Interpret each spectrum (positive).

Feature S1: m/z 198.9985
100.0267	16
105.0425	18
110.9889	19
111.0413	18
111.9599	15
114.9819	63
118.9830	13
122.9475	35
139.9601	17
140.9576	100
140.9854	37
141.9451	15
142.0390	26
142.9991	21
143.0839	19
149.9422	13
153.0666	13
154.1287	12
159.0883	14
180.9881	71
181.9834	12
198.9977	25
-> Best ion formula, uncertain: C4H8O7P+. Some main peaks are unassigned, so the spectrum may be mixed. RT 1175 s. Energy setting: 13.

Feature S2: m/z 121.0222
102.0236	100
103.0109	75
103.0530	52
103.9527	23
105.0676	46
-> Losses from the precursor: H2O to 103.0109. RT 1059 s. Energy setting: 7.

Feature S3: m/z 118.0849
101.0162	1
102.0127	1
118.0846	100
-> Best ion formula, uncertain: C5H12NO2+. RT 1369 s. Energy setting: 7.

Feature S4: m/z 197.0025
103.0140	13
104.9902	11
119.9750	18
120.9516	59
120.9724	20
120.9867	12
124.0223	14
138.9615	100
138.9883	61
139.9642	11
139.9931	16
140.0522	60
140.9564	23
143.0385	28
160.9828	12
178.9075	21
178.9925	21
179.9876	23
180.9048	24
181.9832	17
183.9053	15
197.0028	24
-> Losses from the precursor: H2O to 178.9925. RT 1103 s. Energy setting: 13.3.

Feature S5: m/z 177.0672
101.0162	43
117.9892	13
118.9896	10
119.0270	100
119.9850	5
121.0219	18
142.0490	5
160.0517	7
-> Candidate ion formulas, none certain: C6H13N2O2S+, score 0.17. RT 1323 s. Energy setting: 11.7.

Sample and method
Source: Homo sapiens
Mass spectrometer: Agilent 6550 QTOF
This injection: method: RPLC positive mode; material: follicular fluid; fertility status: Control; sample source: Follicular fluid
Dataset: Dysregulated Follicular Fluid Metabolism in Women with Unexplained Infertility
